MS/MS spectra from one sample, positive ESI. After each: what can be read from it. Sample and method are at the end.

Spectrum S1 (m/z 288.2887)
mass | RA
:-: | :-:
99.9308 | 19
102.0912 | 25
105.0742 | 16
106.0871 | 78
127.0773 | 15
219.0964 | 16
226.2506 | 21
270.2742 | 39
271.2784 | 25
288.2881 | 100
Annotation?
Tentative composition C17H38NO2+. Much of the strong signal is not assigned to this ion. Retention 5.0 min.

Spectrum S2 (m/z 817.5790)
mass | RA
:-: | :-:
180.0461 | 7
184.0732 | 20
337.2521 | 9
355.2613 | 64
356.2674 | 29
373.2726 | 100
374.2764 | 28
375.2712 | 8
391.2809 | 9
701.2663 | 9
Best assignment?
Tentative composition C48H81O10+. (p = 0.72). Retention 5.1 min.
Assigned peaks: 375.2712 C20H39O6+; 373.2726 C24H37O3+; 355.2613 C24H35O2+; 337.2521 C24H33O+

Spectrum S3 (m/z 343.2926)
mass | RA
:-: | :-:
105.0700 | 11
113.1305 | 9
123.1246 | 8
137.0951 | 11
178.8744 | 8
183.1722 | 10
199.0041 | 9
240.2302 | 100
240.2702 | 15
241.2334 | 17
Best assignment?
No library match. No formula scored well. Small ions: 105.0700 C8H9+. Retention 5.1 min.

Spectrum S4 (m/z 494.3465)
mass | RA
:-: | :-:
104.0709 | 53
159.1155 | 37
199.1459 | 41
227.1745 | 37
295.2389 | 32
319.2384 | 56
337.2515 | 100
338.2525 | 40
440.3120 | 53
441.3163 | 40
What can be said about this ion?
Composition C28H48NO6+; not identified further. A better scan would help confirm this. Retention 5.1 min.

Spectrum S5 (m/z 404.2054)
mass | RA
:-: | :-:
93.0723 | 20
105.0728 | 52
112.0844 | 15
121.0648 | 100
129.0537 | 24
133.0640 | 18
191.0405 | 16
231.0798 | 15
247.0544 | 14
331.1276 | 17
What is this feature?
Tentative composition C22H30NO6+. Much of the strong signal is not assigned to this ion. Retention 5.2 min.

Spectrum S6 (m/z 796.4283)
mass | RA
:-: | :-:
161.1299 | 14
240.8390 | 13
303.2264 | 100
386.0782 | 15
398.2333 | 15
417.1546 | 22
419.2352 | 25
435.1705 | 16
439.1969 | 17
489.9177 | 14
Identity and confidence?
Tentative composition C45H58N5O8+. (p = 0.66). Retention 5.4 min.
Assigned peaks: 439.1969 C23H27N4O5+; 435.1705 C28H23N2O3+; 303.2264 C15H31N2O4+

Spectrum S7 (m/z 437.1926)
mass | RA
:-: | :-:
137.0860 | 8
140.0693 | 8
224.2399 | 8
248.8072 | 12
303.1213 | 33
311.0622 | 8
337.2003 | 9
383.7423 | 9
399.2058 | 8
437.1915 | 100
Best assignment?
Tentative composition C24H30NaO6+. A better scan would help confirm this. Retention 5.4 min.

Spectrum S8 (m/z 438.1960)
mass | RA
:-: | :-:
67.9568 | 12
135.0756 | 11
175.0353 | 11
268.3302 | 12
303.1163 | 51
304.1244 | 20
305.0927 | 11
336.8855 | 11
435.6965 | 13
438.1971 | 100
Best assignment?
Tentative composition C24H30NaO6+. The selected precursor is its M+1 isotope peak. Retention 5.6 min.

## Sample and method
Species named by the depositors: Pseudomonas aeruginosa group
Mass spectrometer: maXis
Sample metadata: setting: pH 8; material: sputum culture in artificial CF medium
Dataset: WinCF pH Experiments
Keywords: cystic fibrosis
